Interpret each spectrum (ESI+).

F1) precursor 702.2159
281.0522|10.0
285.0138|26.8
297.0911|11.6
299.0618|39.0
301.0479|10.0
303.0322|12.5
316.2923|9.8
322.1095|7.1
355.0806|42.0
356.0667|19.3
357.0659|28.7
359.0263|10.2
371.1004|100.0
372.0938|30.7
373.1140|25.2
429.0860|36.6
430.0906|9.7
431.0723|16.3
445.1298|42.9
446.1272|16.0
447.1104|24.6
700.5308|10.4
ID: Reads as siloxane background ion. A better scan would help confirm this. Elutes at 33.5 min.

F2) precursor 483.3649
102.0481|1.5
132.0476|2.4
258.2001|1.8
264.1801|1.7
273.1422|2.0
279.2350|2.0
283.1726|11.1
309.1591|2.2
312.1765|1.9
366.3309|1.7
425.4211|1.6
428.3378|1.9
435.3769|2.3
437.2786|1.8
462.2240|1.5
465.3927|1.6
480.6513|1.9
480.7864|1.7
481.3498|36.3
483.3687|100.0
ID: Composition C26H52NaO6+; not identified further. Another ion of the same compound would help confirm this. Elutes at 33.6 min.

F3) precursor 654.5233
311.2938|100.0 [C20H39O2+]
312.3000|17.1
313.3056|6.0
375.3198|6.6
637.4684|17.1
ID: Tentatively CCCCCCCCCCCCCCCCCC(=O)OCCOCCOCCOCCOCCOCCOCCOCCO or a related isomer (C34H68O10, [M+NH4]+). A better scan would help confirm this. Elutes at 33.5 min.
Candidates for C34H68O10 [M+NH4]+, with the chance of each: CCCCCCCCCCCCCCCCCC(=O)OCCOCCOCCOCCOCCOCCOCCOCCO: 65%; not listed: 35%

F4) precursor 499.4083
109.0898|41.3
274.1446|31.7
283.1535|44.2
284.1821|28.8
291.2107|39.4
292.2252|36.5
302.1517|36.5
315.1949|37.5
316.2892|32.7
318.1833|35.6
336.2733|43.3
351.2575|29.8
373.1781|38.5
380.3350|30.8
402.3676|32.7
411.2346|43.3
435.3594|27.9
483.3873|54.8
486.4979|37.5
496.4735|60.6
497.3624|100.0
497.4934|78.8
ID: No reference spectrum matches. No formula scored well. Elutes at 33.8 min.

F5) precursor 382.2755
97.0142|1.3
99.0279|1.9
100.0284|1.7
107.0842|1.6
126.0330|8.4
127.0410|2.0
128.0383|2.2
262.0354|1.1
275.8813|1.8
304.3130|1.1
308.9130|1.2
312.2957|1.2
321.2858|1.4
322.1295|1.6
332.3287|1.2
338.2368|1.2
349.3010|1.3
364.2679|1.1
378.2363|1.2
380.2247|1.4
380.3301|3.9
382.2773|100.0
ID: Ion formula probably C22H40NO2S+. A better scan would help confirm this. Elutes at 34.9 min.

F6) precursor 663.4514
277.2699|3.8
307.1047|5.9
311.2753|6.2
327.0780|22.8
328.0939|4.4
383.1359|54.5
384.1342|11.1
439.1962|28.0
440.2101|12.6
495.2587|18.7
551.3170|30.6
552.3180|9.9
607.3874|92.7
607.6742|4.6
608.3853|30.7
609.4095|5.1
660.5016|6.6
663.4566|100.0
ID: Ion formula probably C42H64O4P+. Elutes at 34.1 min.

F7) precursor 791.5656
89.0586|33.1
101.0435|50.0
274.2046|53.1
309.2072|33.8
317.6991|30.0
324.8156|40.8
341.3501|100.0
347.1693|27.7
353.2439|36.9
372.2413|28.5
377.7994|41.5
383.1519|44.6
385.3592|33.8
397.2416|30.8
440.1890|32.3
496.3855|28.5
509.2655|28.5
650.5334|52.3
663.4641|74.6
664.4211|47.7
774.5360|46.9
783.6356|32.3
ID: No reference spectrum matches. No formula scored well. Mass differences fit NH3 to 774.5360. Small ions: 89.0586 C4H9O2+. Commonly read as 89.0586 (polyethylene glycol unit), though other structures fit. Elutes at 34.1 min.

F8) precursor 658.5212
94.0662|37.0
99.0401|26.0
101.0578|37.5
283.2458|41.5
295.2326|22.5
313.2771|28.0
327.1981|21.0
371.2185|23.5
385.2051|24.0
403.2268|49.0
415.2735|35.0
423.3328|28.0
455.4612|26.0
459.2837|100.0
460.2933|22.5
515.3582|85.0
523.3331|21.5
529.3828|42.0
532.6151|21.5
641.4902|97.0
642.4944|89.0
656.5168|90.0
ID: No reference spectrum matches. No formula scored well. Mass differences fit NH3 to 641.4902. Small ions: 94.0662 C6H8N+. Elutes at 33.7 min.

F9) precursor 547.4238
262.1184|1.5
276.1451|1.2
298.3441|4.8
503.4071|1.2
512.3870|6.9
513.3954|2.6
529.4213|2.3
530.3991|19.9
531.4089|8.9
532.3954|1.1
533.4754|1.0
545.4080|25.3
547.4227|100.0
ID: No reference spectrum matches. Tentative formulas, best first: C31H55N4O4+, score 0.32. Mass differences fit NH3 to 530.3991, H2O + NH3 to 512.3870. Elutes at 34.6 min.

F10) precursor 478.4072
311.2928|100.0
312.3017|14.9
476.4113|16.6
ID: Ion formula probably C26H56NO6+. A better scan would help confirm this. Much of the strong signal is not assigned to this ion. Elutes at 33.6 min.

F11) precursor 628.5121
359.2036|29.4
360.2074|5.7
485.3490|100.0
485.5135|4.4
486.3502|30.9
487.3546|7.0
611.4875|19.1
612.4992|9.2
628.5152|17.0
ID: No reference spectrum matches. Tentative formulas, best first: C36H70NO7+, score 0.16. Mass differences fit NH3 to 611.4875. Elutes at 34.8 min.

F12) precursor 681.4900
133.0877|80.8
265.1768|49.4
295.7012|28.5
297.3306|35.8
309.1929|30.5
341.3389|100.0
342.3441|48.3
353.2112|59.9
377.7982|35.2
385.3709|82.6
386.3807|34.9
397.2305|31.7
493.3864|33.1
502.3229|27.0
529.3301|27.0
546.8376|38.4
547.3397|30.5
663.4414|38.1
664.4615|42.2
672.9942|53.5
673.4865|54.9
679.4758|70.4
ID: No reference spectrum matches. Tentative formulas, best first: C41H65N2O6+, score 0.12. Mass differences fit NH3 to 664.4615. Elutes at 34.5 min.

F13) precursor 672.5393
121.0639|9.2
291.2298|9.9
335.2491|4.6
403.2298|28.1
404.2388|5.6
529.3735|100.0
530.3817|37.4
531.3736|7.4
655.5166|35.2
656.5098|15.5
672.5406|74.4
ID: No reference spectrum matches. Tentative formulas, best first: C45H70NO3+, score 0.59. The first would be C45H66O3 as [M+NH4]+. Assuming C45H70NO3+: fragment formulas: 656.5098 C44H66NO3+, 655.5166 C45H67O3+, 529.3735 C36H49O3+, 403.2298 C27H31O3+, 291.2298 C19H31O2+, 121.0639 C8H9O+. Mass differences fit NH3 to 655.5166. Elutes at 34.9 min.

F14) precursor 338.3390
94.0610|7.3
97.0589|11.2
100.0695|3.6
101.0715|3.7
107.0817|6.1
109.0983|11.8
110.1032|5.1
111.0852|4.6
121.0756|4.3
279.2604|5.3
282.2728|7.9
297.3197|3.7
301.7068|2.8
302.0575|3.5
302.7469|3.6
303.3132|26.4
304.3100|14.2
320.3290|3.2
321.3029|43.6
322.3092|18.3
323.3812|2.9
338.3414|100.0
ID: Ion formula probably C22H44NO+. A better scan would help confirm this. Elutes at 34.3 min.

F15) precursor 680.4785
327.0784|11.3
383.1411|30.1 [C22H24O4P+]
384.1394|12.9 [C21H23NO4P+]
439.2020|31.9 [C26H32O4P+]
440.2091|12.6
495.2630|22.7 [C30H40O4P+]
496.2682|7.9
551.3370|9.1
607.3850|29.6 [C38H56O4P+]
608.3961|8.7
663.4525|100.0 [C42H64O4P+]
664.4568|45.1
665.4457|7.1
666.4426|4.0
ID: Ion formula probably C42H67NO4P+. A better scan would help confirm this. Elutes at 34.0 min.

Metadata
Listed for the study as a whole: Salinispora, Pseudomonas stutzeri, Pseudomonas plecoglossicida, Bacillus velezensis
Mass spectrometer: micrOTOF-Q II
Preparation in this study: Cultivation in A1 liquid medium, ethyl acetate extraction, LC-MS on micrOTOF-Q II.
Run details: extract: ethyl acetate; material: culture extract; medium: A1 liquid medium
Title: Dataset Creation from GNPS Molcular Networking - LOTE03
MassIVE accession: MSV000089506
